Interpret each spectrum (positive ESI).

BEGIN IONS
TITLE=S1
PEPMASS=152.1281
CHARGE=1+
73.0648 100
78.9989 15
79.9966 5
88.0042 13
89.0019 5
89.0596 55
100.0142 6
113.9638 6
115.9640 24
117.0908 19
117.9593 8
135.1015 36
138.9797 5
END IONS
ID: Tentatively 2-(2-Ethoxyethoxy)ethanol, CCOCCOCCO (C6H14O3, [M+NH4]+). Class: Organooxygen compounds. Elutes at 9.8 min.
Fragment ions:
- 73.0648 C4H9O+ (C2H9NO2 lost)
- 89.0596 C4H9O2+ (C2H9NO lost)
- 117.0908 C6H13O2+ (H2O + NH3 lost)
- 135.1015 C6H15O3+ (NH3 lost)
Possible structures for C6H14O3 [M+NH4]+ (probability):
- 2-(2-Ethoxyethoxy)ethanol, CCOCCOCCO (58%)
- not listed (42%)

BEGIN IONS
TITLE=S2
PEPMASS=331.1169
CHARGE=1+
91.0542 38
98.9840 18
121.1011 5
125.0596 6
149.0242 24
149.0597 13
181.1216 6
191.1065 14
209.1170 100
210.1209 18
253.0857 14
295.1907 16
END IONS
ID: Ion formula C18H19O6+; adduct and structure open. This scan alone may not settle the call. Elutes at 9.8 min.

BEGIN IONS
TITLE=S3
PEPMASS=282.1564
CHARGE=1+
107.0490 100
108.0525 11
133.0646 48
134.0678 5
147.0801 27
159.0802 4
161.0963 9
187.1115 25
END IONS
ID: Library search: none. No formula scored well. Elutes at 9.8 min.

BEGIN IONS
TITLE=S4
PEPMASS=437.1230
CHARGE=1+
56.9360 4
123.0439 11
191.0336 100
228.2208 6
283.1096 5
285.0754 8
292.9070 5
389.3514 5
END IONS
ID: C24H21O8+; most likely C24H20O8 as [M+H]+. No structure assigned. This scan alone may not settle the call. Elutes at 9.7 min.
Fragment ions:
- 123.0439 C7H7O2+
- 191.0336 C10H7O4+
- 283.1096 C21H15O+
- 285.0754 C16H13O5+
Possible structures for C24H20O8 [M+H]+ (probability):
- O=C(C=Cc1ccc(O)cc1)OC1Cc2c(O)cc(O)cc2OC1c1ccc(O)c(O)c1 (in silico) (16%)
- not listed (84%)

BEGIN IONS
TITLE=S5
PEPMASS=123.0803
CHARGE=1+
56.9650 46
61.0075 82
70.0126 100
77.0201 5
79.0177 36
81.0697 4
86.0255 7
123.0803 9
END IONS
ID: C8H11O+; most likely C8H10O as [M+H]+. No structure assigned. Some main peaks are unassigned, so the spectrum may be mixed. Elutes at 9.8 min.

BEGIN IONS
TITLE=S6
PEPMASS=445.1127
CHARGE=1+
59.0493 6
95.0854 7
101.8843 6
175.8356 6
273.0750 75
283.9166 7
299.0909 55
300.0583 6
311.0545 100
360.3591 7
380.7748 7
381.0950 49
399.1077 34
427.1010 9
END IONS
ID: C22H21O10+; most likely C22H20O10 as [M+H]+. No structure assigned. Elutes at 9.8 min.
Fragment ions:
- 59.0493 C3H7O+
- 95.0854 C7H11+
- 273.0750 C15H13O5+
- 299.0909 C17H15O5+
- 311.0545 C17H11O6+
- 381.0950 C21H17O7+ (CH2O2 + H2O lost)
- 399.1077 C21H19O8+ (CH2O2 lost)
- 427.1010 C22H19O9+ (H2O lost)

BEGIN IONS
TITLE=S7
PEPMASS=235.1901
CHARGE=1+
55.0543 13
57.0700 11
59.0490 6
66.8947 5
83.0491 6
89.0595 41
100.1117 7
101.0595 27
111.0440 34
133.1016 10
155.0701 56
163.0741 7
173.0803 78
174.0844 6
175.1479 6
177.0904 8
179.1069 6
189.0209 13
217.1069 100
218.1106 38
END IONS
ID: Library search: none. No formula scored well. Fragments with one fitting formula: 100.1117 C6H14N+, 89.0595 C4H9O2+, 59.0490 C3H7O+, 57.0700 C4H9+. Often a marker: 89.0595 (polyethylene glycol unit); isomers are possible. Elutes at 9.8 min.

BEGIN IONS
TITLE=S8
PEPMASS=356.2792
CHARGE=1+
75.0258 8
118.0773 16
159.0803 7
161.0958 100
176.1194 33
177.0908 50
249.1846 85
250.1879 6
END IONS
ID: Tentatively 1,4-bis(2-tert-butylperoxypropan-2-yl)benzene, CC(C)(C)OOC(C)(C)c1ccc(C(C)(C)OOC(C)(C)C)cc1 (C20H34O4, [M+NH4]+). Elutes at 9.8 min.
Fragment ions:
- 159.0803 C11H11O+
- 161.0958 C11H13O+
- 177.0908 C11H13O2+
Possible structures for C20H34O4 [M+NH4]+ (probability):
- 1,4-bis(2-tert-butylperoxypropan-2-yl)benzene, CC(C)(C)OOC(C)(C)c1ccc(C(C)(C)OOC(C)(C)C)cc1 (57%)
- not listed (43%)

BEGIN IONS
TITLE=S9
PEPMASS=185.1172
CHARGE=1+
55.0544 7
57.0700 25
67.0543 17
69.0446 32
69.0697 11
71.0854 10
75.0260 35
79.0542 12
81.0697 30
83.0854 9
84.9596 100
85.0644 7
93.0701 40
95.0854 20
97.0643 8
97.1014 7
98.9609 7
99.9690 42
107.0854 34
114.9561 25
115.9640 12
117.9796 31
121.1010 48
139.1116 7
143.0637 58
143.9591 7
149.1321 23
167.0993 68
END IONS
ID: Tentative composition C10H17O3+. This scan alone may not settle the call. Some main peaks are unassigned, so the spectrum may be mixed. Elutes at 9.8 min.

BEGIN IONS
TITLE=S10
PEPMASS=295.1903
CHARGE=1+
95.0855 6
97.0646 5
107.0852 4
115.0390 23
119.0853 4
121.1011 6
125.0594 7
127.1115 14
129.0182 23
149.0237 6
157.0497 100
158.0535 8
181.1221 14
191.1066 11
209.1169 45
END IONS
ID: Tentative composition C17H27O4+. Elutes at 9.8 min.
Fragment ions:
- 95.0855 C7H11+
- 97.0646 C6H9O+
- 107.0852 C8H11+
- 115.0390 C5H7O3+
- 119.0853 C9H11+
- 121.1011 C9H13+
- 125.0594 C7H9O2+
- 127.1115 C8H15O+
- 129.0182 C5H5O4+
- 149.0237 C8H5O3+
- 157.0497 C7H9O4+
- 181.1221 C11H17O2+
- 191.1066 C12H15O2+
- 209.1169 C12H17O3+ (C5H10O lost)

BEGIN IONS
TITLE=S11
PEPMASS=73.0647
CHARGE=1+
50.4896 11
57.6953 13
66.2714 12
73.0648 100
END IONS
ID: Ion formula C4H9O+; adduct and structure open. This scan alone may not settle the call. Elutes at 9.9 min.

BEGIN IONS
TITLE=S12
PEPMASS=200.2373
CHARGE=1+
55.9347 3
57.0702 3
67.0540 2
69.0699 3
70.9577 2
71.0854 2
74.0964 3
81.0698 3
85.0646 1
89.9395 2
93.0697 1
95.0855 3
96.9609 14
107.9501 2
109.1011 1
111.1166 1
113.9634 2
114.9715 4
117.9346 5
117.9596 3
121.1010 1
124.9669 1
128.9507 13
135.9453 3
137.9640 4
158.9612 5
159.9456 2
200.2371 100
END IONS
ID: Ion formula C13H30N+; adduct and structure open. This scan alone may not settle the call. Elutes at 9.7 min.

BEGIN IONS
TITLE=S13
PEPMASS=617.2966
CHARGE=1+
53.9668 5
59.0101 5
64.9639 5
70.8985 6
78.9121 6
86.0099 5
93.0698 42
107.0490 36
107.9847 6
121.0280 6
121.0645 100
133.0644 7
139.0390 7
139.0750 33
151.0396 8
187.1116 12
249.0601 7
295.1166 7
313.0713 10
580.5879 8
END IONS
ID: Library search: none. Candidate ion formulas, none certain: C33H45O11+ 0.16. Elutes at 9.8 min.

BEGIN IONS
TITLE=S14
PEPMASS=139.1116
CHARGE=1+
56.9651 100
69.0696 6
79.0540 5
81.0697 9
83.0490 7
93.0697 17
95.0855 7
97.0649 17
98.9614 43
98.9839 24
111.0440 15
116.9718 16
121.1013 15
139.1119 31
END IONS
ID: Ion formula C9H15O+; adduct and structure open. Some main peaks are unassigned, so the spectrum may be mixed. Elutes at 9.8 min.

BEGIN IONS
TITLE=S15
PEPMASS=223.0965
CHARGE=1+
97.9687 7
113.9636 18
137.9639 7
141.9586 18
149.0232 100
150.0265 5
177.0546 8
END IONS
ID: Tentatively Diethyl phthalate, CCOC(=O)c1ccccc1C(=O)OCC (C12H14O4, [M+H]+). Class: Benzene and substituted derivatives. Elutes at 9.8 min.
Fragment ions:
- 149.0232 C8H5O3+ (C4H10O lost)
- 177.0546 C10H9O3+ (C2H6O lost)
Possible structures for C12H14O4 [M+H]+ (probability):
- Diethyl phthalate, CCOC(=O)c1ccccc1C(=O)OCC (58%)
- not listed (42%)

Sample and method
Organisms in the study include: Bacteria, Fungi
MS platform: Q Exactive Plus
This injection: method: reverse phase LC-MS/MS, Q Exactive Plus; extract: ethanol swab extract; material: surface swab extract (ethanol) of wetted wood coupon
Dataset: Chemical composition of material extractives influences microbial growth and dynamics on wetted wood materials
